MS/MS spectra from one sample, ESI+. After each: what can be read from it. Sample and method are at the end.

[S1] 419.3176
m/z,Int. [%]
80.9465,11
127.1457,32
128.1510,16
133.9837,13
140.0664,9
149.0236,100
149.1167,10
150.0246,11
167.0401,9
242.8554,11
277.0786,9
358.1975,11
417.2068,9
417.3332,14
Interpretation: Likely formula C26H42O4 ([M+H]+, ion C26H43O4+). Much of the strong signal is not assigned to this ion. Elutes at 12.3 min.

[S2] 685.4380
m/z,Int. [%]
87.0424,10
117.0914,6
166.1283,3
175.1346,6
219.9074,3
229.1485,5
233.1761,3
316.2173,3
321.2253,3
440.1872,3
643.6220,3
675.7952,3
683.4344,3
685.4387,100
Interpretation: Tentative composition C42H63NaO4P+. Another ion of the same compound would help confirm this. Elutes at 12.1 min.

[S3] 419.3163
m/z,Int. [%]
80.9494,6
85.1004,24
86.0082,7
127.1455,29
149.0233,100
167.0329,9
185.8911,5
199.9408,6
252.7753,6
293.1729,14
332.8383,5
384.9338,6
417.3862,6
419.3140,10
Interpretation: Likely formula C26H42O4 ([M+H]+, ion C26H43O4+). Likely class: Benzene and substituted derivatives. This scan alone may not settle the call. Elutes at 12.3 min.
Peak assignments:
m/z 85.1004 C6H13+
m/z 149.0233 C8H5O3+
m/z 419.3140 C26H43O4+ precursor
Ranked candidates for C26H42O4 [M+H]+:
Diisononyl phthalate, CC(C)CCCCCCOC(=O)c1ccccc1C(=O)OCCCCCCC(C)C 0.23
CC(C)(C)C(OC(=O)c1ccccc1C(=O)OC(C(C)(C)C)C(C)(C)C)C(C)(C)C 0.06
Octyl decyl phthalate, CCCCCCCCCCOC(=O)c1ccccc1C(=O)OCCCCCCCC 0.05
Bis(3,5,5-trimethylhexyl) phthalate, CC(CCOC(=O)c1ccccc1C(=O)OCCC(C)CC(C)(C)C)CC(C)(C)C 0.04
Dinonyl phthalate, CCCCCCCCCOC(=O)c1ccccc1C(=O)OCCCCCCCCC 0.04
none of these 0.58

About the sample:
Organism: Mus musculus
Acquired on: Bruker impact HD (Q-TOF)
Preparation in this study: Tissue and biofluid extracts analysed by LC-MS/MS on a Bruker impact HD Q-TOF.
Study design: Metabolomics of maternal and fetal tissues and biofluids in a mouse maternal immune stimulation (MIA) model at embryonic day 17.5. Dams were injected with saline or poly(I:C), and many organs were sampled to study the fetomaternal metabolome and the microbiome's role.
Treatment: saline (vehicle control)
Material: maternal liver
Time: embryonic day 17.5
Data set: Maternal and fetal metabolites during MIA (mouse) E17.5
Keywords: Microbiome, pregnancy, fetomaternal
Repository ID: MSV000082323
